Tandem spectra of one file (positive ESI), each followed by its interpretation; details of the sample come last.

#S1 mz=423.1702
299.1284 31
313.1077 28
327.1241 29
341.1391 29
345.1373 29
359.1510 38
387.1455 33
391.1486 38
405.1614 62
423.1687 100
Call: Likely calcium adduct ion: CaC17H34NO6Cl+. Confidence 0.55. tR 202 s.

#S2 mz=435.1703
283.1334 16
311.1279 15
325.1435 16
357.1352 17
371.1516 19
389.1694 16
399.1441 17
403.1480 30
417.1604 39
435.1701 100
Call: Mass differences fit H2O to 417.1604. No confident formula. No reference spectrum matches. tR 202 s.

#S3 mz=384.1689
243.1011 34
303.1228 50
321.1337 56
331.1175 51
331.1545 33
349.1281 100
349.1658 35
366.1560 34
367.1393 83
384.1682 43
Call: Likely metal adduct ion. Confidence 0.78. tR 204 s.

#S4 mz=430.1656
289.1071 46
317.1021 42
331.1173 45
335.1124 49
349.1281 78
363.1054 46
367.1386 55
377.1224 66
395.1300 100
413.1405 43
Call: Likely metal adduct ion. Confidence 0.60. tR 204 s.

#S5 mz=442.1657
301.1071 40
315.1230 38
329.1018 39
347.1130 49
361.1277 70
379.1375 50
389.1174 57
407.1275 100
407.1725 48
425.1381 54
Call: Tentative formulas, best first: C19H28N3O7S+, score 0.31. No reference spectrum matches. tR 204 s.

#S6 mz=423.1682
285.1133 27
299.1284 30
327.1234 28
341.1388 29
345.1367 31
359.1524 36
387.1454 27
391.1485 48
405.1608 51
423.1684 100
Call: Likely metal adduct ion. This scan alone may not settle the call. Confidence 0.64. tR 206 s.

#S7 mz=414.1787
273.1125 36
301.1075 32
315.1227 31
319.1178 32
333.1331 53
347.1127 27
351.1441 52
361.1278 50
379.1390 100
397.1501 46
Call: Likely metal adduct ion. This scan alone may not settle the call. Confidence 0.72. tR 206 s.

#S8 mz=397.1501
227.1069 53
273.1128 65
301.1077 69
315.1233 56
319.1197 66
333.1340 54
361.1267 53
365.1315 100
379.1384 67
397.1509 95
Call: Likely formula C19H24O9 ([M+H]+, ion C19H25O9+). Confidence 0.96. tR 206 s.
Peaks:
  227.1069 C15H15O2+
  273.1128 C16H17O4+
  301.1077 C17H17O5+
  315.1233 C18H19O5+
  333.1340 C18H21O6+
  379.1384 C19H23O8+
  397.1509 C19H25O9+ precursor

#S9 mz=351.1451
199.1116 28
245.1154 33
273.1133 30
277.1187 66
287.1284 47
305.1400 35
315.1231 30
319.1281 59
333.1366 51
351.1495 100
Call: Mass differences fit 2 H2O to 315.1231, CH2O2 to 305.1400, CH2O2 + H2O to 287.1284. No confident formula. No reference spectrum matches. tR 206 s.

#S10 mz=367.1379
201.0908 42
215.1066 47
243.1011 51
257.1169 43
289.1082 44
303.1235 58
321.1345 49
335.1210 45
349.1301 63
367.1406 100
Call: Likely formula C18H22O8 ([M+H]+, ion C18H23O8+). Confidence 0.87. tR 207 s.
Peaks:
  201.0908 C13H13O2+
  215.1066 C14H15O2+
  243.1011 C15H15O3+
  257.1169 C16H17O3+
  289.1082 C16H17O5+
  303.1235 C17H19O5+
  321.1345 C17H21O6+
  367.1406 C18H23O8+ precursor

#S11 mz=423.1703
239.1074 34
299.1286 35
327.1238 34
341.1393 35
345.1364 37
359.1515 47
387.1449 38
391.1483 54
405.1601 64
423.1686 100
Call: Likely calcium adduct ion: CaC17H34NO6Cl+. Confidence 0.55. tR 207 s.

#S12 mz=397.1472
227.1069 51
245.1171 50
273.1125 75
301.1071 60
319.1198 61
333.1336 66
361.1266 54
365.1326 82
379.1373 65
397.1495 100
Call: Likely formula C19H24O9 ([M+H]+, ion C19H25O9+). Confidence 0.92. tR 208 s.
Peaks:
  227.1069 C15H15O2+
  245.1171 C15H17O3+
  273.1125 C16H17O4+
  301.1071 C17H17O5+
  333.1336 C18H21O6+
  379.1373 C19H23O8+
  397.1495 C19H25O9+ precursor

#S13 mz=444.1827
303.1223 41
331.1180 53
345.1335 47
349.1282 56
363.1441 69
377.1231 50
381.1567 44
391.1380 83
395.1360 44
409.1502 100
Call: Likely metal adduct ion. Confidence 0.62. tR 208 s.

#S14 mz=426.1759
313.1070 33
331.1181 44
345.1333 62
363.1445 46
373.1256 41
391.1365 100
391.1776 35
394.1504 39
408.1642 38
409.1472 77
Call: Composition C20H28NO9+; not identified further. Confidence 1.00. tR 209 s.
Peaks:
  313.1070 C18H17O5+
  331.1181 C18H19O6+
  345.1333 C19H21O6+
  363.1445 C19H23O7+
  394.1504 C19H24NO8+
  408.1642 C20H26NO8+

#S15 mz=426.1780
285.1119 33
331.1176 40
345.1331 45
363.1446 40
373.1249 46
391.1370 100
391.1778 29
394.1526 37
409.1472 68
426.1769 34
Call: Composition C20H28NO9+; not identified further. tR 209 s.

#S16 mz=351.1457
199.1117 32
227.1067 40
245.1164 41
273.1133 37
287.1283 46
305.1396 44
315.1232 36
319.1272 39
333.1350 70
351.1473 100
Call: Mass differences fit H2O to 333.1350, CH2O2 to 305.1396. Tentative formulas, best first: C19H19N4O3+, score 0.37. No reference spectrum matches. tR 212 s.

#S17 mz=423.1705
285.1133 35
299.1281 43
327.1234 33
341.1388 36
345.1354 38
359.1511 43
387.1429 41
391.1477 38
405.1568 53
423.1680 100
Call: Likely calcium adduct ion: CaC17H34NO6Cl+. Confidence 0.55. tR 213 s.

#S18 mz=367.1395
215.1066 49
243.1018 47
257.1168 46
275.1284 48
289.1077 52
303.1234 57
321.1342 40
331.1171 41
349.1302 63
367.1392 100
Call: Likely formula C18H22O8 ([M+H]+, ion C18H23O8+). Confidence 0.95. tR 214 s.
Peaks:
  215.1066 C14H15O2+
  243.1018 C15H15O3+
  257.1168 C16H17O3+
  275.1284 C16H19O4+
  289.1077 C16H17O5+
  303.1234 C17H19O5+
  321.1342 C17H21O6+
  331.1171 C18H19O6+
  367.1392 C18H23O8+ precursor

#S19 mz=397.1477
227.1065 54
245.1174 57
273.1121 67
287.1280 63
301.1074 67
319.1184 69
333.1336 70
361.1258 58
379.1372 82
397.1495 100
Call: Likely formula C19H24O9 ([M+H]+, ion C19H25O9+). Confidence 0.97. tR 214 s.
Peaks:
  227.1065 C15H15O2+
  245.1174 C15H17O3+
  273.1121 C16H17O4+
  287.1280 C17H19O4+
  301.1074 C17H17O5+
  319.1184 C17H19O6+
  333.1336 C18H21O6+
  397.1495 C19H25O9+ precursor

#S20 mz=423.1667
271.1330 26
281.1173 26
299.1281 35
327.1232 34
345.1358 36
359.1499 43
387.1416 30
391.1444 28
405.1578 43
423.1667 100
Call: Likely formula C21H26O9 ([M+H]+, ion C21H27O9+). Confidence 0.88. tR 214 s.
Peaks:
  271.1330 C17H19O3+
  281.1173 C18H17O3+
  299.1281 C18H19O4+
  327.1232 C19H19O5+
  359.1499 C20H23O6+
  423.1667 C21H27O9+ precursor

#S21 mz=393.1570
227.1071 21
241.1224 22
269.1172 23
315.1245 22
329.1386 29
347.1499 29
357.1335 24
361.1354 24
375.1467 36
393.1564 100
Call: Likely calcium adduct ion: CaC16H32NO5Cl+. Confidence 0.65. tR 215 s.

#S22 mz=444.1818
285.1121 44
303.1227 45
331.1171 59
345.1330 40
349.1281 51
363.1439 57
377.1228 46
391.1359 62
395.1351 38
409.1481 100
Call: Likely metal adduct ion. Confidence 0.62. tR 215 s.

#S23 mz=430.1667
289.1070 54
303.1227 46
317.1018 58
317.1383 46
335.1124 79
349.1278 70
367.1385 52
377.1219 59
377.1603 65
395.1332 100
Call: Likely metal adduct ion. Confidence 0.60. tR 216 s.

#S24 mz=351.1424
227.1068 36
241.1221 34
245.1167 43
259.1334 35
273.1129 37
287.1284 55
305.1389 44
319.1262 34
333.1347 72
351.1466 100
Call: No confident formula. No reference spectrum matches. tR 216 s.

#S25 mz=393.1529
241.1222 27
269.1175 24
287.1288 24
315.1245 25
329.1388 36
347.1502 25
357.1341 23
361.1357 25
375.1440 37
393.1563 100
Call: Tentative composition C20H25O8+. This scan alone may not settle the call. Confidence 0.86. tR 217 s.
Peaks:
  241.1222 C16H17O2+
  269.1175 C17H17O3+
  287.1288 C17H19O4+
  329.1388 C19H21O5+
  347.1502 C19H23O6+
  357.1341 C20H21O6+
  375.1440 C20H23O7+
  393.1563 C20H25O8+ precursor

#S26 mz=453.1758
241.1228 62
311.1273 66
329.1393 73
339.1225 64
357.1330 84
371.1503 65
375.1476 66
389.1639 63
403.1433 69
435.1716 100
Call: Tentative composition C22H29O10+. Confidence 0.62. tR 218 s.
Peaks:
  241.1228 C16H17O2+
  311.1273 C19H19O4+
  329.1393 C19H21O5+
  339.1225 C20H19O5+
  357.1330 C20H21O6+
  371.1503 C21H23O6+

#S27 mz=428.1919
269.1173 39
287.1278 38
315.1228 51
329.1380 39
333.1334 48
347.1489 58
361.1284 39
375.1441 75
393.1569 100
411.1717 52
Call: Likely formula C20H26O9 ([M+NH4]+, ion C20H30NO9+). Confidence 0.98. tR 218 s.
Peaks:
  269.1173 C17H17O3+
  287.1278 C17H19O4+
  315.1228 C18H19O5+
  329.1380 C19H21O5+
  333.1334 C18H21O6+
  347.1489 C19H23O6+
  361.1284 C19H21O7+
  375.1441 C20H23O7+

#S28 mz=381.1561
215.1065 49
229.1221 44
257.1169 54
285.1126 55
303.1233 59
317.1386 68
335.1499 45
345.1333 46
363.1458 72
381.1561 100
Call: Likely formula C19H24O8 ([M+H]+, ion C19H25O8+). Confidence 0.92. tR 220 s.
Peaks:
  215.1065 C14H15O2+
  229.1221 C15H17O2+
  257.1169 C16H17O3+
  285.1126 C17H17O4+
  303.1233 C17H19O5+
  317.1386 C18H21O5+
  335.1499 C18H23O6+
  345.1333 C19H21O6+
  381.1561 C19H25O8+ precursor

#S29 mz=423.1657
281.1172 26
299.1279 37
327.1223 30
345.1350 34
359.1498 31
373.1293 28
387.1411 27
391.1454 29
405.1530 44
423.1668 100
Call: Likely formula C21H26O9 ([M+H]+, ion C21H27O9+). Confidence 0.89. tR 221 s.
Peaks:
  281.1172 C18H17O3+
  299.1279 C18H19O4+
  327.1223 C19H19O5+
  359.1498 C20H23O6+
  373.1293 C20H21O7+
  405.1530 C21H25O8+
  423.1668 C21H27O9+ precursor

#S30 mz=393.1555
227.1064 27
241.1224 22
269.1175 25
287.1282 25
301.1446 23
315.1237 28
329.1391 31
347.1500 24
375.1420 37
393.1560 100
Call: Likely formula C20H24O8 ([M+H]+, ion C20H25O8+). Confidence 0.90. tR 221 s.
Peaks:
  227.1064 C15H15O2+
  241.1224 C16H17O2+
  269.1175 C17H17O3+
  287.1282 C17H19O4+
  301.1446 C18H21O4+
  315.1237 C18H19O5+
  329.1391 C19H21O5+
  347.1500 C19H23O6+
  393.1560 C20H25O8+ precursor

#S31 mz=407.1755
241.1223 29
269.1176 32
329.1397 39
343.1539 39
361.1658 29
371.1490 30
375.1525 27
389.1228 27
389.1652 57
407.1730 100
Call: Likely calcium adduct ion: CaC17H34NO5Cl+. Confidence 0.67. tR 222 s.

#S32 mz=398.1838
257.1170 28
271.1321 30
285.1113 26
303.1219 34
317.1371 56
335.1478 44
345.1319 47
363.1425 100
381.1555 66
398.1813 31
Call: No confident formula. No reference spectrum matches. tR 222 s.

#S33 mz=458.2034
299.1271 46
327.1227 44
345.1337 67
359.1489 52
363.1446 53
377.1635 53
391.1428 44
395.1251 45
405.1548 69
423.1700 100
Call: Likely formula C21H28O10 ([M+NH4]+, ion C21H32NO10+). Confidence 0.95. tR 222 s.
Peaks:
  299.1271 C18H19O4+
  327.1227 C19H19O5+
  345.1337 C19H21O6+
  359.1489 C20H23O6+
  363.1446 C19H23O7+
  405.1548 C21H25O8+

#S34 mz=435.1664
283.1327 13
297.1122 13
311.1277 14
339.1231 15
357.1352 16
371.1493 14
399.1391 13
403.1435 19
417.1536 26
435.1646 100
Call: Likely metal adduct ion. Confidence 0.55. tR 223 s.

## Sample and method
Source given for the study: environmental samples
Instrument: Q Exactive
Preparation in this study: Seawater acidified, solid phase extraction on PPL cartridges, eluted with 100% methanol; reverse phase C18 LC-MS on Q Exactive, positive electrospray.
Sample metadata: extract: solid phase extraction (PPL), methanol; method: C18 reverse phase, Q Exactive, positive ESI; setting: Station M; material: dissolved organic matter from seawater (PPL extract)
Project: Lab ETNP 2017 and 2018
